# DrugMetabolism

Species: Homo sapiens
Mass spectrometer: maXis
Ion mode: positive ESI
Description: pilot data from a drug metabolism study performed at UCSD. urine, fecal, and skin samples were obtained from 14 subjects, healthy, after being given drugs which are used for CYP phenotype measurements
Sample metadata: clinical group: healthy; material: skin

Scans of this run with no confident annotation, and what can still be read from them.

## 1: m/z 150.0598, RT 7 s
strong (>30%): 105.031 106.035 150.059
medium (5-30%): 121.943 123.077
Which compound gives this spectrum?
Tentative composition C7H10NaO2+. The selected precursor is its M+1 isotope peak.

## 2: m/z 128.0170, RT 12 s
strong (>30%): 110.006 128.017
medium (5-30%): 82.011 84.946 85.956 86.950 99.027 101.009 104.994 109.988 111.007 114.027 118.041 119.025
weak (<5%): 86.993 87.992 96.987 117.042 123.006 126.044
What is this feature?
Ion formula C5H6NOS+; adduct and structure open. A better scan would help confirm this.

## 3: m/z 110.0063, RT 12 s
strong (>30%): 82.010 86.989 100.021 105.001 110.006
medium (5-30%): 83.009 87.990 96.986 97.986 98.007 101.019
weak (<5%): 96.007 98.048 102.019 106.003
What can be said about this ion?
Ion formula C5H4NS+; adduct and structure open. This ion alone may not settle the call. Much of the strong signal is not assigned to this ion.

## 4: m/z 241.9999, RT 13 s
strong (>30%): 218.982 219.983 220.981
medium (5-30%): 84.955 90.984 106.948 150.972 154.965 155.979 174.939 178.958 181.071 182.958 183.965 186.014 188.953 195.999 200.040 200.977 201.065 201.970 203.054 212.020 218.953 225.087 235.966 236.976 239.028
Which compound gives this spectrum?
Likely inorganic or metal-containing ion. A better scan would help confirm this. Confidence 0.78.

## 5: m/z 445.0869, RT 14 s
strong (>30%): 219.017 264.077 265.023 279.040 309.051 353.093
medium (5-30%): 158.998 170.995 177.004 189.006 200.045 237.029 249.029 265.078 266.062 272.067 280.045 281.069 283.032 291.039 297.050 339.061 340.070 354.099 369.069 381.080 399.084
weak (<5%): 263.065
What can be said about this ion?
Likely metal adduct ion. Confidence 0.86.

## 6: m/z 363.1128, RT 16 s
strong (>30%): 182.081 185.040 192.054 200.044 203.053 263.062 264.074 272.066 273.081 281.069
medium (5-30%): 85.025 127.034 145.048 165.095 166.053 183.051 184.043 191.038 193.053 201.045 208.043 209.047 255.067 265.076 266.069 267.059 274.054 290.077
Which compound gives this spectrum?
Losses from the precursor: C6H12O6 to 183.051. Candidate ion formulas, none certain: C16H19N4O4S+ 0.27.

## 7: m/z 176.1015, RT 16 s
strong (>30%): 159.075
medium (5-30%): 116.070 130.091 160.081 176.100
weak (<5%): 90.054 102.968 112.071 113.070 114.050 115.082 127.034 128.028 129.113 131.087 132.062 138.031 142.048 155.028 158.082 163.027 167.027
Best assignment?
[M+H]+ of C6H13N3O3, probably Citrulline, NC(=O)NCCCC(N)C(=O)O. Class: Carboxylic acids and derivatives. A better scan would help confirm this. Confidence 0.71.
Possible structures for C6H13N3O3 [M+H]+ (probability): Citrulline, NC(=O)NCCCC(N)C(=O)O, p=0.71; none of these, p=0.29
Fragment ions: 116.070: C5H10NO2+ (piece *CCCC(N)C(=O)O); 159.075: C6H11N2O3+; 176.100: C6H14N3O3+ (precursor)

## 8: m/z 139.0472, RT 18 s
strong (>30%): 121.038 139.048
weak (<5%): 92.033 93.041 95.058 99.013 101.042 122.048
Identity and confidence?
Tentative composition C4H8N2NaO2+. Confidence 0.60.
Fragment ions: 93.041: C3H6N2Na+; 95.058: C3H8N2Na+; 121.038: C4H6N2NaO+; 139.048: C4H8N2NaO2+ (precursor)

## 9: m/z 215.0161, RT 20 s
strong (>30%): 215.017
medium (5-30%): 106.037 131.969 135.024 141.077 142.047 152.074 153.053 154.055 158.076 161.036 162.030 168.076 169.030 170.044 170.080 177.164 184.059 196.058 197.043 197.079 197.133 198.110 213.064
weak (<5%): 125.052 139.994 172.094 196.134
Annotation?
Ion formula C6H8NaO7+; adduct and structure open. This ion alone may not settle the call.

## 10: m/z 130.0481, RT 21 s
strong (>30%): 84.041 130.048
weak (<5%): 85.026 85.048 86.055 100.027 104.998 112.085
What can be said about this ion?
Ion formula C3H9NNaO3+; adduct and structure open. A better scan would help confirm this. Confidence 0.94.
Fragment ions: 84.041: C2H7NNaO+; 85.026: C2H6NaO2+; 130.048: C3H9NNaO3+ (precursor)

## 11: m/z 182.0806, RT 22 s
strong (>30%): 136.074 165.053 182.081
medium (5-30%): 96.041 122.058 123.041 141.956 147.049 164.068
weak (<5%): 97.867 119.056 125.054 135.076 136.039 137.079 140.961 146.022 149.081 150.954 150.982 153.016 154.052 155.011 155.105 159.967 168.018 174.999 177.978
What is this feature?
Tyrosine, NC(Cc1ccc(O)cc1)C(=O)O; C9H11NO3, [M+H]+. No standard was run. Class: Carboxylic acids and derivatives. A better scan would help confirm this. Confidence 0.91.
Possible structures for C9H11NO3 [M+H]+ (probability): Tyrosine, NC(Cc1ccc(O)cc1)C(=O)O, p=0.91; none of these, p=0.09
Fragment ions: 122.058: C7H8NO+; 136.074: C8H10NO+ tyrosine immonium; 164.068: C9H10NO2+; 165.053: C9H9O3+; 182.081: C9H12NO3+ (precursor)

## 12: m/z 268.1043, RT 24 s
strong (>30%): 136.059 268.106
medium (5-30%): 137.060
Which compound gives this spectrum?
Ion C10H14N5O4+, likely [M+H]+ of C10H13N5O4; structure open. Class: Purine nucleosides. Confidence 0.87.
Possible structures for C10H13N5O4 [M+H]+ (probability): Adenosine, Nc1ncnc2c1ncn2C1OC(CO)C(O)C1O, p=0.20; 2-(6-aminopurin-9-yl)-5-methoxyoxolane-3,4-diol, COC1OC(n2cnc3c(N)ncnc32)C(O)C1O, p=0.10; none of these, p=0.70

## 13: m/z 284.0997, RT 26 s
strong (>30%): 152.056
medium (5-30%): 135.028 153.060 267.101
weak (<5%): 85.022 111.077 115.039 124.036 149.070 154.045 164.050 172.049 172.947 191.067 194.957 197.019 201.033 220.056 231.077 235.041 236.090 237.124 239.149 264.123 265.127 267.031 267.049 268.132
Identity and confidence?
Ion C10H14N5O5+, likely [M+H]+ of C10H13N5O5; structure open. Class: Purine nucleosides. Confidence 0.84.
Fragment ions: 152.056: C5H6N5O+

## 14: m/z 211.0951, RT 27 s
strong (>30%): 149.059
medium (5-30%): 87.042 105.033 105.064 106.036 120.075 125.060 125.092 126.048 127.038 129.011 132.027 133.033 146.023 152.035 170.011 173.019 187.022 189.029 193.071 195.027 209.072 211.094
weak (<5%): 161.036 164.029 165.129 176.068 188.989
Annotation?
Tentative composition C11H15O4+. Confidence 0.58.
Possible structures for C11H14O4 [M+H]+ (probability): 2-(2-Hydroxyethoxy)ethyl benzoate, O=C(OCCOCCO)c1ccccc1, p=0.43; none of these, p=0.57
Fragment ions: 105.033: C7H5O+; 125.060: C7H9O2+; 127.038: C6H7O3+; 149.059: C9H9O2+; 211.094: C11H15O4+ (precursor)

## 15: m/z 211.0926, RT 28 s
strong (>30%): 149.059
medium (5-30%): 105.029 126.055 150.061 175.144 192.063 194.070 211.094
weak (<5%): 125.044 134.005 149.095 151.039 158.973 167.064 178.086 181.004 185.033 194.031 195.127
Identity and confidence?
Tentative composition C9H16NaO4+. A better scan would help confirm this.

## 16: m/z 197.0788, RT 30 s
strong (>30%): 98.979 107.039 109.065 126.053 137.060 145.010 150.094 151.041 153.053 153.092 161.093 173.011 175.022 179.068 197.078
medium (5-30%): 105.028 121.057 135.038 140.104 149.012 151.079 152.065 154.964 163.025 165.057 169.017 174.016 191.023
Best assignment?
Tentative composition C10H13O4+. This spectrum alone may not be enough to confirm it. Much of the strong signal is not assigned to this ion.

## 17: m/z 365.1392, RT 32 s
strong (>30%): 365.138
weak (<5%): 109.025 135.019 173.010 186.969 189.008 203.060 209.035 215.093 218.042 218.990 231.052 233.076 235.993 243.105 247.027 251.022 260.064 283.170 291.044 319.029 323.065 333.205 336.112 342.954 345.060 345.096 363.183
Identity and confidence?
Tentative composition C20H22NaO5+. This ion alone may not settle the call.

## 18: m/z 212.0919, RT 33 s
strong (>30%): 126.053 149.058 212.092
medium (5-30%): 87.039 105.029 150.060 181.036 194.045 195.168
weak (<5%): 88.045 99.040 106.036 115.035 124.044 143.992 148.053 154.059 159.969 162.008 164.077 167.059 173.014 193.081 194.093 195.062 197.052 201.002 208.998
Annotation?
Tentative composition C10H14NO4+. Confidence 0.79.
Fragment ions: 149.058: C9H9O2+; 195.062: C10H11O4+; 212.092: C10H14NO4+ (precursor)

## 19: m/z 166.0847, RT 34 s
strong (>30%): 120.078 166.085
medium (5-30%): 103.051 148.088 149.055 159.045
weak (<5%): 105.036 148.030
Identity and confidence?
Tentative composition C9H12NO2+. A better scan would help confirm this.
